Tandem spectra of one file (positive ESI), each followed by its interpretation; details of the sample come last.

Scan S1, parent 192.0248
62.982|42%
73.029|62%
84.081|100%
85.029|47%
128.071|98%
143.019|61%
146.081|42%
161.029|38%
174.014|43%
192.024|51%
Neutral losses: H2O to 174.014, C5H7NO3 to 62.982. Formula: undetermined. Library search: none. RT 18 s.

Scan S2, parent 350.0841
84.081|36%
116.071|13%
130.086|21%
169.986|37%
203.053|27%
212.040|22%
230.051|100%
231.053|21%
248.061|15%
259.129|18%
Small ions: 130.086 C6H12NO2+, 116.071 C5H10NO2+, 84.081 C5H10N+. Formula: undetermined. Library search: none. RT 18 s.

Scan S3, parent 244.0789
70.065|9% = C4H8N+ (loss of C4H7NaO6)
72.081|3% = C4H10N+ (loss of C4H5NaO6)
84.081|6% = C5H10N+ (loss of C3H5NaO6)
112.051|23%
116.071|2% = C5H10NO2+ (loss of C3H5NaO4)
153.102|4%
180.114|3%
203.053|5% = C6H12NaO6+ (loss of C2H3N)
226.069|16% = C8H13NNaO5+ (loss of H2O)
244.079|100% = C8H15NNaO6+ (precursor)
Likely formula C8H15NO6 ([M+Na]+, ion C8H15NNaO6+). RT 18 s.
Structure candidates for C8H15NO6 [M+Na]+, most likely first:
  N-acetylglucosamine, CC(=O)NC1C(O)OC(CO)C(O)C1O (0.47)
  N-Acetyl-D-Mannosamine, CC(=O)NC(C=O)C(O)C(O)C(O)CO (0.07)
  CN(C=O)C1C(O)OC(CO)C(O)C1O (0.07)
  not listed (0.39)

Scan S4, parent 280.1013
81.034|49% = C5H5O+ (loss of C5H13NO7)
84.081|34% = C5H10N+ (loss of C5H8O8)
97.028|48% = C5H5O2+ (loss of C5H13NO6)
130.050|27% = C5H8NO3+ (loss of C5H10O5)
180.065|81% = C9H10NO3+ (loss of CH8O5)
216.087|35% = C9H14NO5+ (loss of CH2O2 + H2O)
226.071|57% = C10H12NO5+ (loss of 3 H2O)
244.081|56% = C10H14NO6+ (loss of 2 H2O)
262.092|100% = C10H16NO7+ (loss of H2O)
262.128|35%
Best ion formula, uncertain: C10H18NO8+. This scan alone may not settle the call. RT 18 s.

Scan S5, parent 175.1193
60.056|22%
70.065|96% = C4H8N+ (loss of C2H7N3O2)
87.044|32% = C4H7O2+ (loss of C2H8N4)
98.060|30% = C5H8NO+ (loss of CH7N3O)
112.076|30%
113.071|65% = C5H9N2O+ (loss of CH6N2O)
115.087|26% = C5H11N2O+ (loss of CH4N2O)
116.070|65% = C5H10NO2+ (loss of CH5N3)
159.076|100%
175.119|28% = C6H15N4O2+ (precursor)
The ion is C6H15N4O2+. May be an in-source fragment. RT 19 s.

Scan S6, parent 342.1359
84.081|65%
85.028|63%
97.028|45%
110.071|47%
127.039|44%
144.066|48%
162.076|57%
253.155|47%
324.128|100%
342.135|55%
Small ions: 144.066 C6H10NO3+, 97.028 C5H5O2+, 85.028 C4H5O2+, 84.081 C5H10N+. Formula: undetermined. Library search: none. RT 19 s.

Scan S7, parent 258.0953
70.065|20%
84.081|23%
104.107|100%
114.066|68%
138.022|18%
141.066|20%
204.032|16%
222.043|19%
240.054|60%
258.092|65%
Small ions: 141.066 C6H9N2O2+, 104.107 C5H14NO+, 84.081 C5H10N+, 70.065 C4H8N+. Formula: undetermined. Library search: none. RT 20 s.

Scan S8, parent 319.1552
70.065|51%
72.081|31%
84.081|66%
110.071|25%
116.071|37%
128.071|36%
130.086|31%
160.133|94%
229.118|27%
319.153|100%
Small ions: 160.133 C8H18NO2+, 130.086 C6H12NO2+, 116.071 C5H10NO2+, 84.081 C5H10N+, 72.081 C4H10N+, 70.065 C4H8N+. Formula: undetermined. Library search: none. RT 20 s.

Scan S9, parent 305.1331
84.080|16%
149.071|12% = C8H9N2O+ (loss of C4H12O6)
191.081|29% = C10H11N2O2+ (loss of C2H10O5)
209.092|18% = C10H13N2O3+ (loss of C2H8O4)
227.103|35% = C10H15N2O4+ (loss of C2H6O3)
233.092|15% = C12H13N2O3+ (loss of H8O4)
251.102|12% = C12H15N2O4+ (loss of 3 H2O)
269.113|15% = C12H17N2O5+ (loss of 2 H2O)
287.123|28% = C12H19N2O6+ (loss of H2O)
305.133|100% = C12H21N2O7+ (precursor)
[M+H]+ of C12H20N2O7; probably Deoxyfructosazine, OCC(O)C(O)Cc1cnc(C(O)C(O)C(O)CO)cn1 or a near isomer. Likely class: Diazines. RT 20 s.
Structure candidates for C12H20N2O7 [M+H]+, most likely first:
  Deoxyfructosazine, OCC(O)C(O)Cc1cnc(C(O)C(O)C(O)CO)cn1 (0.11)
  OCC(O)C(O)Cc1cncc(C(O)C(O)C(O)CO)n1 (0.11)
  not listed (0.78)

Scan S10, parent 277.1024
84.045|100% = C4H6NO+ (loss of C6H11NO6)
84.081|95% = C5H10N+ (loss of C5H7NO7)
102.055|35% = C4H8NO2+ (loss of C6H9NO5)
126.055|28% = C6H8NO2+ (loss of C4H9NO5)
130.050|88% = C5H8NO3+ (loss of C5H9NO4)
130.086|27% = C6H12NO2+ (loss of C4H5NO5)
138.055|58% = C7H8NO2+ (loss of C3H9NO5)
148.060|82% = C5H10NO4+ (loss of C5H7NO3)
232.118|28%
277.103|40% = C10H17N2O7+ (precursor)
Tentatively .gamma.-Glutamyl-L-glutamic Acid, NC(CCC(=O)NC(CCC(=O)O)C(=O)O)C(=O)O (C10H16N2O7, [M+H]+). Likely class: Carboxylic acids and derivatives. RT 20 s.
Structure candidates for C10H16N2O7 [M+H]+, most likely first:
  .gamma.-Glutamyl-L-glutamic Acid, NC(CCC(=O)NC(CCC(=O)O)C(=O)O)C(=O)O (0.52)
  Glu-glu, NC(CCC(=O)O)C(=O)NC(CCC(=O)O)C(=O)O (0.09)
  not listed (0.39)

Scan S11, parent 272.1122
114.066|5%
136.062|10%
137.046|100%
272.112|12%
Best ion formula, uncertain: C12H18NO6+. This scan alone may not settle the call. RT 21 s.

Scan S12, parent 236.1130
60.045|19% = C2H6NO+ (loss of C7H12O5)
84.044|39% = C4H6NO+ (loss of C5H12O5)
84.081|19% = C5H10N+ (loss of C4H8O6)
98.060|17% = C5H8NO+ (loss of C4H10O5)
126.055|100% = C6H8NO2+ (loss of C3H10O4)
138.055|90% = C7H8NO2+ (loss of C2H10O4)
144.065|57% = C6H10NO3+ (loss of C3H8O3)
168.065|21% = C8H10NO3+ (loss of CH8O3)
186.076|32% = C8H12NO4+ (loss of CH6O2)
204.087|20% = C8H14NO5+ (loss of CH4O)
[M+H]+ of C9H17NO6; probably Methyl 2-acetamido-2-deoxy-glucopyranoside, COC1OC(CO)C(O)C(O)C1NC(C)=O or a near isomer. Likely class: Organooxygen compounds. RT 21 s.
Structure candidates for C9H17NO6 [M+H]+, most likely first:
  Methyl 2-acetamido-2-deoxy-glucopyranoside, COC1OC(CO)C(O)C(O)C1NC(C)=O (0.29)
  COC1OC(CO)C(O)C(NC(C)=O)C1O (0.04)
  COC1OC(C(O)CO)C(O)C1NC(C)=O (0.03)
  not listed (0.64)

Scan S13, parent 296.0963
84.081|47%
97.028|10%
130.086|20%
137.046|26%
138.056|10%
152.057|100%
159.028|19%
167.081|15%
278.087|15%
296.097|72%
The ion is C10H18NO9+. This scan alone may not settle the call. RT 21 s.

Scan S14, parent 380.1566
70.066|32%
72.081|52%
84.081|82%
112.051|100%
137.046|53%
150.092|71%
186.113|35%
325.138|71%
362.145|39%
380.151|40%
Small ions: 150.092 C9H12NO+, 84.081 C5H10N+, 72.081 C4H10N+, 70.066 C4H8N+. Formula: undetermined. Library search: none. RT 21 s.

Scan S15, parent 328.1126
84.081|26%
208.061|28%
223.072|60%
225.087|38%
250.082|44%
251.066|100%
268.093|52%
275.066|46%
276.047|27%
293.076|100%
Reads as metal adduct ion. RT 21 s.

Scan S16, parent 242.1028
70.065|17% = C4H8N+ (loss of C7H8O5)
84.081|35% = C5H10N+ (loss of C6H6O5)
126.055|13% = C6H8NO2+ (loss of C5H8O3)
126.066|15%
128.071|12% = C6H10NO2+ (loss of C5H6O3)
129.102|30%
140.034|15% = C6H6NO3+ (loss of C5H10O2)
196.096|40% = C10H14NO3+ (loss of CH2O2)
224.091|27% = C11H14NO4+ (loss of H2O)
242.101|100% = C11H16NO5+ (precursor)
Likely formula C11H15NO5 ([M+H]+, ion C11H16NO5+). RT 22 s.

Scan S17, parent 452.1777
72.081|67% = C4H10N+
81.034|42% = C5H5O+
84.081|65% = C5H10N+
86.097|42% = C5H12N+
137.046|37%
182.081|38% = C9H12NO3+
289.139|75%
316.100|44%
434.166|100% = C18H28NO11+ (loss of H2O)
435.171|42%
Best ion formula, uncertain: C18H30NO12+. This scan alone may not settle the call. RT 22 s.

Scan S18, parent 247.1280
72.081|54% = C4H10N+ (loss of C6H9NO5)
84.081|11% = C5H10N+ (loss of C5H9NO5)
86.096|100% = C5H12N+ (loss of C5H7NO5)
98.060|10% = C5H8NO+ (loss of C5H11NO4)
140.071|32% = C7H10NO2+ (loss of C3H9NO3)
148.060|15% = C5H10NO4+ (loss of C5H9NO)
183.113|11% = C9H15N2O2+ (loss of CH2O2 + H2O)
200.128|9%
229.118|10% = C10H17N2O4+ (loss of H2O)
247.129|8% = C10H19N2O5+ (precursor)
Likely formula C10H18N2O5 ([M+H]+, ion C10H19N2O5+). RT 22 s.
Structure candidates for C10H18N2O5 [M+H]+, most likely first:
  Ile-Asp, CCC(C)C(N)C(=O)NC(CC(=O)O)C(=O)O (0.13)
  Leu-Asp, CC(C)CC(N)C(=O)NC(CC(=O)O)C(=O)O (0.11)
  Asp-Ile, CCC(C)C(NC(=O)C(N)CC(=O)O)C(=O)O (0.07)
  not listed (0.69)

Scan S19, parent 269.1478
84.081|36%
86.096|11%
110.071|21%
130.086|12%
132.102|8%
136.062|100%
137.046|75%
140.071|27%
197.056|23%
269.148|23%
Small ions: 110.071 C5H8N3+, 86.096 C5H12N+, 84.081 C5H10N+. Formula: undetermined. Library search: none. RT 22 s.

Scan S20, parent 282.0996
81.034|29% = C5H5O+
84.081|35% = C5H10N+ (loss of C5H10O6S)
88.039|26% = C3H6NO2+ (loss of C7H14O4S)
104.053|30% = C4H10NS+ (loss of C6H10O6)
133.032|60% = C5H9O2S+ (loss of C5H11NO4)
182.063|23% = C9H12NOS+ (loss of CH8O5)
200.074|34% = C9H14NO2S+ (loss of CH6O4)
218.084|30% = C9H16NO3S+ (loss of CH2O2 + H2O)
246.079|100% = C10H16NO4S+ (loss of 2 H2O)
264.090|69% = C10H18NO5S+ (loss of H2O)
Likely formula C10H19NO6S ([M+H]+, ion C10H20NO6S+). RT 23 s.
Structure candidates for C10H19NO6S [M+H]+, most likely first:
  CSCCC(NCC(=O)C(O)C(O)CO)C(=O)O (0.12)
  not listed (0.88)

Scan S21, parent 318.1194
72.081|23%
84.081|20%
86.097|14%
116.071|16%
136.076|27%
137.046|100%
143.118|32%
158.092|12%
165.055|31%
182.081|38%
Small ions: 136.076 C8H10NO+, 116.071 C5H10NO2+, 86.097 C5H12N+, 84.081 C5H10N+, 72.081 C4H10N+. Formula: undetermined. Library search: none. RT 23 s.

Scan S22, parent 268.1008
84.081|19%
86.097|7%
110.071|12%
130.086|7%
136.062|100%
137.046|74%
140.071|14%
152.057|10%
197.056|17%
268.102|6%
Small ions: 110.071 C5H8N3+, 86.097 C5H12N+, 84.081 C5H10N+. Formula: undetermined. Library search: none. RT 23 s.

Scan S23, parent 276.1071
84.044|10% = C4H6NO+ (loss of C7H12O6)
86.096|6% = C5H12N+ (loss of C6H6O7)
98.060|7% = C5H8NO+ (loss of C6H10O6)
126.055|27% = C6H8NO2+ (loss of C5H10O5)
138.055|100% = C7H8NO2+ (loss of C4H10O5)
139.058|8%
144.065|22% = C6H10NO3+ (loss of C5H8O4)
168.066|17% = C8H10NO3+ (loss of C3H8O4)
186.076|10% = C8H12NO4+ (loss of C3H6O3)
230.138|6%
Likely N-Acetylmuramic Acid, CC(=O)NC1C(O)OC(CO)C(O)C1OC(C)C(=O)O (C11H19NO8, [M+H-H2O]+). RT 24 s.
Structure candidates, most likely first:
  N-Acetylmuramic Acid, CC(=O)NC1C(O)OC(CO)C(O)C1OC(C)C(=O)O as [M+H-H2O]+ (0.71)
  CC(O)=NC1C2OCC(O2)C(O)C1OC(C)C(=O)O as [M+H]+ (0.17)
  not listed (0.12)

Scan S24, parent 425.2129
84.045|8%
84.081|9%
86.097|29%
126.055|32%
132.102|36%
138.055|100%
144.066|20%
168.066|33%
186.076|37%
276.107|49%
Small ions: 144.066 C6H10NO3+, 138.055 C7H8NO2+, 126.055 C6H8NO2+, 86.097 C5H12N+, 84.081 C5H10N+, 84.045 C4H6NO+. Formula: undetermined. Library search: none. RT 25 s.

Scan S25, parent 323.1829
58.066|8% = C3H8N+
60.056|100%
84.081|11% = C5H10N+
86.097|9% = C5H12N+
127.087|40% = C6H11N2O+ (loss of C8H12N4O2)
130.086|4% = C6H12NO2+ (loss of C8H11N5O)
132.102|9% = C6H14NO2+ (loss of C8H9N5O)
238.155|6% = C12H20N3O2+ (loss of C2H3N3O)
264.134|21% = C13H18N3O3+ (loss of CH5N3)
305.113|17%
Best ion formula, uncertain: C14H23N6O3+. RT 25 s.

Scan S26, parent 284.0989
70.065|24% = C4H8N+
84.081|21% = C5H10N+
116.071|12% = C5H10NO2+ (loss of C5H4N4O3)
142.086|9% = C7H12NO2+ (loss of C3H2N4O3)
152.057|100% = C5H6N5O+ (loss of C5H8O4)
153.041|8% = C5H5N4O2+ (loss of C5H9NO3)
179.129|16%
180.065|9%
208.060|14%
250.071|13% = C10H10N4O4+•
Best ion formula, uncertain: C10H14N5O5+. RT 26 s.
Structure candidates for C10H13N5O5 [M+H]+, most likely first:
  Guanosine, Nc1nc2c(ncn2C2OC(CO)C(O)C2O)c(=O)[nH]1 (0.24)
  not listed (0.76)

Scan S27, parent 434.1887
70.065|7% = C4H8N+
72.081|17% = C4H10N+
127.087|14% = C6H11N2O+
169.097|38% = C8H13N2O2+
201.069|23%
257.197|4% = C12H25N4O2+ (loss of C5H7NO2S2)
306.130|6% = C12H24N3O2S2+ (loss of C5H8N2O2)
323.157|12% = C12H27N4O2S2+ (loss of C5H5NO2)
416.179|6% = C17H30N5O3S2+ (loss of H2O)
434.189|100% = C17H32N5O4S2+ (precursor)
Likely formula C17H31N5O4S2 ([M+H]+, ion C17H32N5O4S2+). Likely class: Carboxylic acids and derivatives. RT 27 s.

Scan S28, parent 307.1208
84.081|8% = C5H10N+
86.097|8% = C5H12N+
122.071|45% = C6H8N3+ (loss of C8H11NO2S)
144.048|41% = C6H10NOS+ (loss of C8H9N3O)
164.082|100% = C8H10N3O+ (loss of C6H9NOS)
165.086|9%
244.118|7%
272.113|10%
290.123|7%
307.123|9% = C14H19N4O2S+ (precursor)
Likely formula C14H19N4O2S ([M]+, ion C14H19N4O2S+). RT 27 s.
Structure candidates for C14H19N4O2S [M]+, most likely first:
  CC(=O)Nc1nc(C)ncc1C[n+]1csc(CCO)c1C (in silico) (0.16)
  CC(=O)OCCc1sc[n+](Cc2cnc(C)nc2N)c1C (0.08)
  CC(=O)Nc1ccc(C[n+]2csc(CCO)c2C)c(N)n1 (0.05)
  not listed (0.71)

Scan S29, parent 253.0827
84.081|10% = C5H10N+ (loss of C6H3NO5)
118.065|22% = C8H8N+ (loss of C3H5NO5)
120.081|10% = C8H10N+ (loss of C3H3NO5)
136.062|21%
137.046|100%
161.071|27% = C9H9N2O+ (loss of C2H4O4)
172.039|19% = C10H6NO2+ (loss of CH7NO3)
207.076|28% = C10H11N2O3+ (loss of CH2O2)
208.061|34% = C10H10NO4+ (loss of CH3NO)
253.082|80% = C11H13N2O5+ (precursor)
Likely formula C11H12N2O5 ([M+H]+, ion C11H13N2O5+). RT 28 s.
Structure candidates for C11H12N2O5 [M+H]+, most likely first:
  2-[(2-aminobenzoyl)amino]butanedioic acid, Nc1ccccc1C(=O)NC(CC(=O)O)C(=O)O (0.10)
  not listed (0.90)

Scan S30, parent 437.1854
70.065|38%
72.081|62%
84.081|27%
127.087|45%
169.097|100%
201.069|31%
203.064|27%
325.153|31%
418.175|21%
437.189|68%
Small ions: 84.081 C5H10N+, 72.081 C4H10N+, 70.065 C4H8N+. Formula candidates: C20H29N4O5S+ (91% of fragment height). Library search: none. RT 28 s.

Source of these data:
Species: Mus musculus
Instrument: Q Exactive
Preparation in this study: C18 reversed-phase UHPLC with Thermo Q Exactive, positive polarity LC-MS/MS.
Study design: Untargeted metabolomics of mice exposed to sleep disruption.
Strain: C57BL/6N
Treatment: sleep disruption (group not specified)
Method: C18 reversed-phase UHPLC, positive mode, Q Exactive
Dataset: ONR MouseStudy
Keywords: Sleep disruption
